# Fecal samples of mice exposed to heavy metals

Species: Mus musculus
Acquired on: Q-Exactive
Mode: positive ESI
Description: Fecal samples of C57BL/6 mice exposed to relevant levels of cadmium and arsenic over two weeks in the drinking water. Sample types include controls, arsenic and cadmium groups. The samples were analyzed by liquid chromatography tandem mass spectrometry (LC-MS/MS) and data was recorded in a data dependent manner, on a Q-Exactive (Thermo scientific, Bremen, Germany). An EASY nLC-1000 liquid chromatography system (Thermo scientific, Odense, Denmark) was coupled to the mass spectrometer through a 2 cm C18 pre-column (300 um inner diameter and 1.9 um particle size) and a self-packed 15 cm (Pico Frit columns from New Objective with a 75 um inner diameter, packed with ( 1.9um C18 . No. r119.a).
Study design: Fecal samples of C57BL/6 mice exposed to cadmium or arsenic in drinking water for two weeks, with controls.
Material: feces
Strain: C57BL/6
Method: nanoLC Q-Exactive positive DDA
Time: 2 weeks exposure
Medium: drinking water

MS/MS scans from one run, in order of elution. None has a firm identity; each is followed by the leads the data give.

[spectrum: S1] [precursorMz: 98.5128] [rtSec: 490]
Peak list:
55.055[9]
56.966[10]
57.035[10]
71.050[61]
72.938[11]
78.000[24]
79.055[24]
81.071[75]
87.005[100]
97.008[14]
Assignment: Unknown.

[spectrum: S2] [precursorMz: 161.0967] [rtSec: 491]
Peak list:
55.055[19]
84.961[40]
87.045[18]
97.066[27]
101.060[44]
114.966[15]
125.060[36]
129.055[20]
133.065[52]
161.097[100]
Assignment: Tentative composition C11H13O+.

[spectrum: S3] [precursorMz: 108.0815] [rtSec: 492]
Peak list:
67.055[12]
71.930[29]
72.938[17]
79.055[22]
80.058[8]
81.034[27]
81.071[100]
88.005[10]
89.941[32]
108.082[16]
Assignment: Tentative composition C7H10N+. This spectrum alone may not be enough to confirm it.
Peak assignments: 67.055 C5H7+ (loss of C2H3N) | 79.055 C6H7+ (loss of CH3N) | 81.071 C6H9+ (loss of HCN) | 108.082 C7H10N+ precursor

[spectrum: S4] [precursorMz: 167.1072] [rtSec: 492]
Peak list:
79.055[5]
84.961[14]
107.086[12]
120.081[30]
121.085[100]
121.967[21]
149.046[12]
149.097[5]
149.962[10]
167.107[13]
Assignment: Mass differences fit C2H4O2 to 107.086. Small ions: 149.097 C10H13O+, 120.081 C8H10N+, 107.086 C8H11+, 79.055 C6H7+. Possible markers: 120.081 (phenylalanine immonium).

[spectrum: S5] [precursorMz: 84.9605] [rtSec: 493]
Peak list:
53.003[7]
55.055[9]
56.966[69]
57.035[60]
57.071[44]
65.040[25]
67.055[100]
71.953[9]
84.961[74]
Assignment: Mass differences fit CO to 56.966.

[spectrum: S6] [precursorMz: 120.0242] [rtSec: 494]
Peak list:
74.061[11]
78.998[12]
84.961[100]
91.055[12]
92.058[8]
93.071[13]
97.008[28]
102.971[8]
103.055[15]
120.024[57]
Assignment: No confident match or formula.

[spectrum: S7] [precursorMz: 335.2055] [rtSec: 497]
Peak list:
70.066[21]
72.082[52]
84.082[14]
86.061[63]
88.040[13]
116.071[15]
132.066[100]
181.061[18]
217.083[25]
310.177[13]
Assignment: Small ions: 132.066 C5H10NO3+, 116.071 C5H10NO2+, 88.040 C3H6NO2+, 86.061 C4H8NO+, 84.082 C5H10N+, 72.082 C4H10N+, 70.066 C4H8N+. Possible markers: 70.066 (proline immonium).

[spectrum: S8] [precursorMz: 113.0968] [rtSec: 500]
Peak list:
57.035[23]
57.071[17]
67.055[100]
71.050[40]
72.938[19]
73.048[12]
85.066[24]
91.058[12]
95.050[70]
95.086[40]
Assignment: Likely formula C7H12O ([M+H]+, ion C7H13O+).
Peak assignments: 57.035 C3H5O+ (loss of C4H8) | 57.071 C4H9+ (loss of C3H4O) | 67.055 C5H7+ (loss of C2H6O) | 71.050 C4H7O+ (loss of C3H6) | 85.066 C5H9O+ (loss of C2H4) | 95.086 C7H11+ (loss of H2O)
Chance of each structure for C7H12O [M+H]+: 4-Heptenal, CCC=CCCC=O (0.08) | 1-Hepten-3-one, C=CC(=O)CCCC (0.04) | 3-ethylpenta-1,4-dien-3-ol, C=CC(O)(C=C)CC (0.04) | 1,6-Heptadien-4-ol, C=CCC(O)CC=C (0.03) | not listed (0.81)

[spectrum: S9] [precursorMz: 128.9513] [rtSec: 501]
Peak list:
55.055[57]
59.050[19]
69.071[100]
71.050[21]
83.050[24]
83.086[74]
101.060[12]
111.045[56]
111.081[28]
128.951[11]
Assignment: Tentative composition C2H3Cl2O2+. This spectrum alone may not be enough to confirm it. Some main peaks are unassigned, so the spectrum may be mixed.

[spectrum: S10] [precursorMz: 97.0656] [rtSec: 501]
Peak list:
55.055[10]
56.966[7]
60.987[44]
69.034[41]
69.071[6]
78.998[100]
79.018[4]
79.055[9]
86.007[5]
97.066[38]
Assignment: Mass differences fit C2H4 to 69.034, C2H2O to 55.055. Small ions: 79.055 C6H7+, 69.071 C5H9+, 69.034 C4H5O+.

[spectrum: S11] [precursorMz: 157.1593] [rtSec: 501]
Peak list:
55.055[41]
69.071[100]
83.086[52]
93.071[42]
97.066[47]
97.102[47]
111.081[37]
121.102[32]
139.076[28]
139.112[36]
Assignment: Likely formula C10H20O ([M+H]+, ion C10H21O+).

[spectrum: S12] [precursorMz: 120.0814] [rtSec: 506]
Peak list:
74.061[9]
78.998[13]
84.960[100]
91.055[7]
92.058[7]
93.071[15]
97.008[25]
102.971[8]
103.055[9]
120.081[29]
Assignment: The ion is C8H10N+. Some main peaks are unassigned, so the spectrum may be mixed.

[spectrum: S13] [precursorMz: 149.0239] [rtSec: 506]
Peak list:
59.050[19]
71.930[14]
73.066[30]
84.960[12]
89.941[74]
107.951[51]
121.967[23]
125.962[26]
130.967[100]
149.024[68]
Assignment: Tentative composition C8H5O3+. This scan alone may not settle the call. Some main peaks are unassigned, so the spectrum may be mixed.

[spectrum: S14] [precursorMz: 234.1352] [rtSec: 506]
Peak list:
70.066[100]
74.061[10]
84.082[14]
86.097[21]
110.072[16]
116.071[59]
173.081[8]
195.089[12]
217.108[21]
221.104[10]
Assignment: Tentative composition C10H20NO5+.
Peak assignments: 70.066 C4H8N+ | 74.061 C3H8NO+ | 84.082 C5H10N+ | 86.097 C5H12N+ | 116.071 C5H10NO2+ | 173.081 C8H13O4+ (loss of C2H7NO) | 217.108 C10H17O5+ (loss of NH3)

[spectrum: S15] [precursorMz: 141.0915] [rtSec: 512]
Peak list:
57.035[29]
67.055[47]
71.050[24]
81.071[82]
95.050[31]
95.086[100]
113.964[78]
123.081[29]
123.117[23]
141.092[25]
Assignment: Likely formula C8H12O2 ([M+H]+, ion C8H13O2+).
Peak assignments: 57.035 C3H5O+ (loss of C5H8O) | 67.055 C5H7+ (loss of C3H6O2) | 71.050 C4H7O+ (loss of C4H6O) | 81.071 C6H9+ (loss of C2H4O2) | 95.050 C6H7O+ (loss of C2H6O) | 95.086 C7H11+ (loss of CH2O2) | 123.081 C8H11O+ (loss of H2O) | 141.092 C8H13O2+ precursor

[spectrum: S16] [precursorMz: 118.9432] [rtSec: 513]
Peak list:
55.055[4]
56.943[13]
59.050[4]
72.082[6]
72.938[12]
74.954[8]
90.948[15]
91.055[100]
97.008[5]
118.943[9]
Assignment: Probably not a sample metabolite as such: iron adduct ion, FeCH3O3+.

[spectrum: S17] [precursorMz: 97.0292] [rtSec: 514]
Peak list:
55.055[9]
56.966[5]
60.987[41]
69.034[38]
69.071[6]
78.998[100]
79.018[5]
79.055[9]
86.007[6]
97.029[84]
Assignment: Mass differences fit CO to 69.034. Small ions: 79.018 C5H3O+, 69.034 C4H5O+.

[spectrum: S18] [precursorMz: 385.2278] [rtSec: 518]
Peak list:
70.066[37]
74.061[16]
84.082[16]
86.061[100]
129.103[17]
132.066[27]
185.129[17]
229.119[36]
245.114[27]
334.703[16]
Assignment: Small ions: 132.066 C5H10NO3+, 129.103 C6H13N2O+, 86.061 C4H8NO+, 84.082 C5H10N+, 74.061 C3H8NO+, 70.066 C4H8N+. Possible markers: 84.082 (lysine or pipecolate immonium), 70.066 (proline immonium).

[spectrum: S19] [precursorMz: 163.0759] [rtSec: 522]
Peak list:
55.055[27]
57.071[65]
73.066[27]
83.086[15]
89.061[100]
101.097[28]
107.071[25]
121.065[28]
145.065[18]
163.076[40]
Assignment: The ion is C10H11O2+.

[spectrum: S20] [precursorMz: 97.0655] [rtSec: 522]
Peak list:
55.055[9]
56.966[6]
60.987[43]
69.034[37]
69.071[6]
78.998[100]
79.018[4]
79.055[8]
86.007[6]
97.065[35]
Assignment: Tentative composition C6H9O+. This spectrum alone may not be enough to confirm it.

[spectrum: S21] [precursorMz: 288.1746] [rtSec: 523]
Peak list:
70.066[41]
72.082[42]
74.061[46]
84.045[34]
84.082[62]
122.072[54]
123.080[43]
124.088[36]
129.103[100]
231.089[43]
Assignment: Tentative formulas, best first: C13H26N3O2S+, score 0.31. Small ions: 129.103 C6H13N2O+, 124.088 C6H10N3+, 84.082 C5H10N+, 84.045 C4H6NO+, 74.061 C3H8NO+, 72.082 C4H10N+, 70.066 C4H8N+. Possible markers: 84.082 (lysine or pipecolate immonium), 84.045 (glutamate or glutamine fragment), 70.066 (proline immonium).

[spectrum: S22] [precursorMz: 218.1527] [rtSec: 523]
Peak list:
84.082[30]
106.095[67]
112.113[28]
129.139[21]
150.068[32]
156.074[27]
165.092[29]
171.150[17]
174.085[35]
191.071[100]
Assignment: Small ions: 112.113 C7H14N+, 84.082 C5H10N+. Possible markers: 84.082 (lysine or pipecolate immonium).

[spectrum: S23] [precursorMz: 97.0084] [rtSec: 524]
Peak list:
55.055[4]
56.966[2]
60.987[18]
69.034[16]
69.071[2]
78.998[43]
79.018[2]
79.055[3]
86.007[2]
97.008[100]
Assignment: Mass differences fit H2O to 78.998, 2 H2O to 60.987.

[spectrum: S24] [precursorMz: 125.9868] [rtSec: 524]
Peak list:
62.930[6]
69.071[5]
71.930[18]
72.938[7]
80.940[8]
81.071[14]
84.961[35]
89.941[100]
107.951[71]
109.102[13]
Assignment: Likely inorganic or metal-containing ion.

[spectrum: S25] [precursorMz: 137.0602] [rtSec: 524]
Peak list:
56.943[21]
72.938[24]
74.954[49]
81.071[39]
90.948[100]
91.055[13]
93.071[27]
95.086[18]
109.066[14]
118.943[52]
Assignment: Likely inorganic or metal-containing ion.

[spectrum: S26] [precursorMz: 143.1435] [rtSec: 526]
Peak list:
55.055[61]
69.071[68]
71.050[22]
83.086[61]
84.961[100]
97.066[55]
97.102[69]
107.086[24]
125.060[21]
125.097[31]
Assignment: Likely formula C9H18O ([M+H]+, ion C9H19O+).
Peak assignments: 55.055 C4H7+ (loss of C5H12O) | 69.071 C5H9+ (loss of C4H10O) | 71.050 C4H7O+ (loss of C5H12) | 83.086 C6H11+ (loss of C3H8O) | 97.102 C7H13+ (loss of C2H6O)

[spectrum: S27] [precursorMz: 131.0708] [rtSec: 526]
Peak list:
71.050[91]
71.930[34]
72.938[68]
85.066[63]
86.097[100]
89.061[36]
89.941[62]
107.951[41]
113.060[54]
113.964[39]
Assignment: Mass differences fit H2O to 113.060, C2H2O to 89.061, CH2O2 to 85.066, C2H4O2 to 71.050. Small ions: 113.060 C6H9O2+, 89.061 C4H9O2+, 85.066 C5H9O+, 71.050 C4H7O+. Possible markers: 89.061 (polyethylene glycol unit).

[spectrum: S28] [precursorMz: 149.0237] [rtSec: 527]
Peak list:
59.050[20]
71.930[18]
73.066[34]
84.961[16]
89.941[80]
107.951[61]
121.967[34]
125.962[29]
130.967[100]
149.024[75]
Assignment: Tentative composition C8H5O3+. This scan alone may not settle the call. Some main peaks are unassigned, so the spectrum may be mixed.

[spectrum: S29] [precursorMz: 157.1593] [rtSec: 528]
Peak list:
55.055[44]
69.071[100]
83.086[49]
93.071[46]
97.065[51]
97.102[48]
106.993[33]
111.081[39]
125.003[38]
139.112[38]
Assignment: Likely formula C10H20O ([M+H]+, ion C10H21O+).

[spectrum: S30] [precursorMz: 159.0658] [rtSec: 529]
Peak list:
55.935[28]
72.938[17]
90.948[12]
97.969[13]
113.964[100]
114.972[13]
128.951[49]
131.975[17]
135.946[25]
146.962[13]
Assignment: Likely formula C7H10O4 ([M+H]+, ion C7H11O4+). Some main peaks are unassigned, so the spectrum may be mixed.

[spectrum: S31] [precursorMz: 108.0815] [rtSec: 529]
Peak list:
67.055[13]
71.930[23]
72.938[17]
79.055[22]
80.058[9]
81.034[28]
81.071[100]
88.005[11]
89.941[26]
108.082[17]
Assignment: Tentative composition C7H10N+. This spectrum alone may not be enough to confirm it.
Peak assignments: 67.055 C5H7+ (loss of C2H3N) | 79.055 C6H7+ (loss of CH3N) | 81.071 C6H9+ (loss of HCN) | 108.082 C7H10N+ precursor

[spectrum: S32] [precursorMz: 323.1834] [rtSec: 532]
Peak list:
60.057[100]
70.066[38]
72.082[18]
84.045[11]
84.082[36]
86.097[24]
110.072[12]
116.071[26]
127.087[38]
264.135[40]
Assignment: Tentative formulas, best first: C14H23N6O3+, score 0.26. Small ions: 127.087 C6H11N2O+, 116.071 C5H10NO2+, 110.072 C5H8N3+, 86.097 C5H12N+, 84.082 C5H10N+, 84.045 C4H6NO+, 72.082 C4H10N+, 70.066 C4H8N+. Possible markers: 86.097 (leucine or isoleucine immonium), 84.082 (lysine or pipecolate immonium), 70.066 (proline immonium).

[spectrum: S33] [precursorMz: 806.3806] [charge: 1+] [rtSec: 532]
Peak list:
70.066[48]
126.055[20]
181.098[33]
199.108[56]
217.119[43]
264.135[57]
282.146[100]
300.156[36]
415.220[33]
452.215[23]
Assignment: Small ions: 126.055 C6H8NO2+, 70.066 C4H8N+. Possible markers: 70.066 (proline immonium).

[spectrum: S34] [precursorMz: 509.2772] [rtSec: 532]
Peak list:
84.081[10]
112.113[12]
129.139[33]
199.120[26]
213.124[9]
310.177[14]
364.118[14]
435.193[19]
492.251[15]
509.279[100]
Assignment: Tentative composition C28H37N4O5+.
Peak assignments: 84.081 C5H10N+ | 112.113 C7H14N+ | 129.139 C7H17N2+ | 199.120 C8H15N4O2+ | 213.124 C10H17N2O3+ | 310.177 C15H24N3O4+ | 435.193 C25H27N2O5+ (loss of C3H10N2) | 492.251 C28H34N3O5+ (loss of NH3) | 509.279 C28H37N4O5+ precursor
